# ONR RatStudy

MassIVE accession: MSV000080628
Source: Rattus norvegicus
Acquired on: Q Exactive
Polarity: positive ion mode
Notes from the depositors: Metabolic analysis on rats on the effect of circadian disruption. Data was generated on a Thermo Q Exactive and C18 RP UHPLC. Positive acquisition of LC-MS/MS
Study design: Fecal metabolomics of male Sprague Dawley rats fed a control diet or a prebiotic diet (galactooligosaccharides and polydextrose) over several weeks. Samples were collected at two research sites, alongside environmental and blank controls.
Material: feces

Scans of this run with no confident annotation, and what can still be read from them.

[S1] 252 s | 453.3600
strong (>30%): 81.070 [C6H9+] 85.065 [C5H9O+] 95.086 [C7H11+] 107.086 [C8H11+] 109.102 [C8H13+] 121.101 [C9H13+] 125.096 [C8H13O+] 147.117 [C11H15+] 159.117 [C12H15+] 253.195 283.242 381.316 [C27H41O+] 399.328 [C27H43O2+] 411.251
medium (5-30%): 133.101 [C10H13+] 135.117 [C10H15+] 145.101 [C11H13+] 213.164 [C16H21+]
Assignment: [M+H]+ of C27H48O5; a weak lead is 5beta-Bufol, CC(CCCC(C)(O)CO)C1CCC2C3C(O)CC4CC(O)CCC4(C)C3CC(O)C12C or something close to it. Likely class: Steroids and steroid derivatives. (p = 0.56)

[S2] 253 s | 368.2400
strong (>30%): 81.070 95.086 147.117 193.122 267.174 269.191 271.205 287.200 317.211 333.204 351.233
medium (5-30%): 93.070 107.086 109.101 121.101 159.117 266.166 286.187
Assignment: Mass differences fit H2O + NH3 to 333.204. Low-mass fragments fit 159.117 C12H15+, 147.117 C11H15+, 121.101 C9H13+, 109.101 C8H13+, 107.086 C8H11+, 95.086 C7H11+, 93.070 C7H9+, 81.070 C6H9+.

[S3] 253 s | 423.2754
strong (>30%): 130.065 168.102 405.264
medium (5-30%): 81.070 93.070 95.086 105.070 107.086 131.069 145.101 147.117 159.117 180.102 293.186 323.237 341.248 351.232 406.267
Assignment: Composition C24H39O6+; not identified further. This scan alone may not settle the call. Much of the strong signal is not assigned to this ion.

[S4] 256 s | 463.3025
strong (>30%): 81.070 [C6H9+] 93.070 [C7H9+] 95.086 [C7H11+] 97.101 [C7H13+] 107.086 [C8H11+] 109.101 [C8H13+] 123.117 [C9H15+] 145.101 [C11H13+] 147.117 [C11H15+] 159.117 [C12H15+] 179.106 [C11H15O2+] 290.211 381.279 [C26H37O2+] 399.290 [C26H39O3+] 409.272 [C27H37O3+] 427.282 [C27H39O4+] 428.286 445.292 [C27H41O5+]
Assignment: Best ion formula, uncertain: C27H43O6+. This ion alone may not settle the call. (p = 0.51)

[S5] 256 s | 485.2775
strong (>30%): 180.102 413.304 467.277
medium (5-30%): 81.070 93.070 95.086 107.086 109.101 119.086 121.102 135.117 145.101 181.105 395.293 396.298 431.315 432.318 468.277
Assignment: Low-mass fragments fit 145.101 C11H13+, 135.117 C10H15+, 121.102 C9H13+, 119.086 C9H11+, 109.101 C8H13+, 107.086 C8H11+, 95.086 C7H11+, 93.070 C7H9+, 81.070 C6H9+.

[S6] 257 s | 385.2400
strong (>30%): 367.227 [C24H31O3+] 385.237 [precursor]
medium (5-30%): 81.070 [C6H9+] 93.070 [C7H9+] 95.086 [C7H11+] 107.086 [C8H11+] 109.101 [C8H13+] 121.101 [C9H13+] 145.101 [C11H13+] 171.117 [C13H15+] 173.096 [C12H13O+] 173.132 [C13H17+] 201.128 [C14H17O+] 227.144 [C16H19O+] 321.221 [C23H29O+] 339.231 [C23H31O2+] 349.217 [C24H29O2+] 368.231
Assignment: Composition C24H33O4+; not identified further. This scan alone may not settle the call. (p = 0.94).
Possible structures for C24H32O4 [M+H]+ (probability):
  CC(CCC(=O)O)C1CCC2C3C=CC4=CC(=O)CCC4(C)C3CC(=O)C12C, p=20%
  CC12CCC3C(CCC4=CC(=O)CCC43C)C1=CCC2C(C=O)CCC(=O)O, p=8%
  none of these, p=72%

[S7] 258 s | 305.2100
strong (>30%): 147.117 [C11H15+] 180.102 223.133 [C13H19O3+]
medium (5-30%): 95.086 [C7H11+] 107.086 [C8H11+] 109.101 [C8H13+] 125.096 [C8H13O+] 133.101 [C10H13+] 135.117 [C10H15+] 149.133 [C11H17+] 159.117 [C12H15+] 173.133 [C13H17+] 181.105 235.133 [C14H19O3+] 241.195 [C18H25+] 259.205 [C18H27O+] 287.200 [C19H27O2+] 305.211 [precursor]
Assignment: Ion C19H29O3+, likely [M+H]+ of C19H28O3; structure open. (p = 0.88)

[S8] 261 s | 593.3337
strong (>30%): 136.112 [C9H14N+] 180.102 [C10H14NO2+] 347.161 [C18H23N2O5+]
medium (5-30%): 168.066 [C8H10NO3+] 181.105 259.180 [C16H23N2O+] 260.184 299.175 [C18H23N2O2+] 300.181 348.164
weak (<5%): 124.076 [C7H10NO+] 137.116 301.154 424.259 468.250 [C26H34N3O5+]
Assignment: Tentatively Urobilinogen, CCC1=C(C)C(Cc2[nH]c(Cc3[nH]c(CC4NC(=O)C(C)=C4CC)c(C)c3CCC(=O)O)c(CCC(=O)O)c2C)NC1=O (C33H44N4O6, [M+H]+). (p = 0.61).
Possible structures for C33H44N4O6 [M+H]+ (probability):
  Urobilinogen, CCC1=C(C)C(Cc2[nH]c(Cc3[nH]c(CC4NC(=O)C(C)=C4CC)c(C)c3CCC(=O)O)c(CCC(=O)O)c2C)NC1=O, p=61%
  CCC1=C(C)C(Cc2[nH]c(Cc3[nH]c(CC4NC(=O)C(CC)=C4C)c(C)c3CCC(=O)O)c(CCC(=O)O)c2C)NC1=O, p=8%
  none of these, p=31%

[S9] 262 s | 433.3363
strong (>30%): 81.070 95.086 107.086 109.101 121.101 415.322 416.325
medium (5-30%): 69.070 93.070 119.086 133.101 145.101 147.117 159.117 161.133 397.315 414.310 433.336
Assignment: Formula candidates: C24H49O4S+, score 0.18. Mass differences fit 2 H2O to 397.315. Low-mass fragments fit 161.133 C12H17+, 159.117 C12H15+, 147.117 C11H15+, 145.101 C11H13+, 133.101 C10H13+, 121.101 C9H13+, 119.086 C9H11+, 109.101 C8H13+, 107.086 C8H11+, 95.086 C7H11+, 93.070 C7H9+, 81.070 C6H9+, 69.070 C5H9+.

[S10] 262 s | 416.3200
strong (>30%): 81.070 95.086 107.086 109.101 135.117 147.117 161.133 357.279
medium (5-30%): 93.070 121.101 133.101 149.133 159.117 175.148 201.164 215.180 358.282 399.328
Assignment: Low-mass fragments fit 161.133 C12H17+, 159.117 C12H15+, 149.133 C11H17+, 147.117 C11H15+, 135.117 C10H15+, 133.101 C10H13+, 121.101 C9H13+, 109.101 C8H13+, 107.086 C8H11+, 95.086 C7H11+, 93.070 C7H9+, 81.070 C6H9+.

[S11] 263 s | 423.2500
strong (>30%): 423.251 [precursor]
medium (5-30%): 81.070 [C6H9+] 93.070 [C7H9+] 95.086 [C7H11+] 107.086 [C8H11+] 109.101 [C8H13+] 119.085 [C9H11+] 121.101 [C9H13+] 131.086 [C10H11+] 133.101 [C10H13+] 135.117 [C10H15+] 145.102 [C11H13+] 147.117 [C11H15+] 151.112 [C10H15O+] 340.236 [C21H33NaO2+•] 341.244 [C21H34NaO2+] 351.232 [C24H31O2+] 358.247
Assignment: Best ion formula, uncertain: C25H36NaO4+. This ion alone may not settle the call. (p = 0.76)

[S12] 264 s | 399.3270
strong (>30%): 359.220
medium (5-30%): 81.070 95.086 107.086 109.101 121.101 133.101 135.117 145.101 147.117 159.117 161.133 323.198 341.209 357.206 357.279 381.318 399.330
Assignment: Composition C27H43O2+; not identified further. This scan alone may not settle the call. Much of the strong signal is not assigned to this ion.

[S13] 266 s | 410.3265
strong (>30%): 357.279 [C24H37O2+] 358.283
medium (5-30%): 81.070 [C6H9+] 95.086 [C7H11+] 107.085 [C8H11+] 109.101 [C8H13+] 119.086 [C9H11+] 121.101 [C9H13+] 133.101 [C10H13+] 135.117 [C10H15+] 147.117 [C11H15+] 149.133 [C11H17+] 161.133 [C12H17+] 175.148 [C13H19+] 215.180 [C16H23+] 247.170 339.269 [C24H35O+] 392.319
Assignment: Likely Deoxycholic acid, CC(CCC(=O)O)C1CCC2C3CCC4CC(O)CCC4(C)C3CC(O)C12C or a close isomer (C24H40O4, [M+NH4]+). (p = 0.83).
Possible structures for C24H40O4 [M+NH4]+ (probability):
  Deoxycholic acid, CC(CCC(=O)O)C1CCC2C3CCC4CC(O)CCC4(C)C3CC(O)C12C, p=40%
  Hyodeoxycholic acid, CC(CCC(=O)O)C1CCC2C3CC(O)C4CC(O)CCC4(C)C3CCC12C, p=8%
  ChenoDeoxyCholic acid, CC(CCC(=O)O)C1CCC2C3C(O)CC4CC(O)CCC4(C)C3CCC12C, p=8%
  CC(CCC(=O)O)C1CCC2C3CCC4CC(O)CCC4(C)C3C(O)CC12C, p=4%
  11beta,12beta-Dihydroxy-5beta-cholan-24-oic Acid, CC(CCC(=O)O)C1CCC2C3CCC4CCCCC4(C)C3C(O)C(O)C12C, p=4%
  none of these, p=36%

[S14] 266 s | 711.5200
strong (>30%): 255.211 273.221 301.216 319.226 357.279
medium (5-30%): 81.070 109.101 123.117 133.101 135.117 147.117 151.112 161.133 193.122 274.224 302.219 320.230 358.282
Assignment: Low-mass fragments fit 161.133 C12H17+, 147.117 C11H15+, 135.117 C10H15+, 133.101 C10H13+, 123.117 C9H15+, 109.101 C8H13+, 81.070 C6H9+.

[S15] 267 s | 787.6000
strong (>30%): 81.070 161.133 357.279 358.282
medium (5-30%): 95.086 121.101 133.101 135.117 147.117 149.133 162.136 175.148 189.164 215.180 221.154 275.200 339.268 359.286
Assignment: Composition C48H81O8+; not identified further. What was isolated is the M+2 isotope of that ion. (p = 0.90)
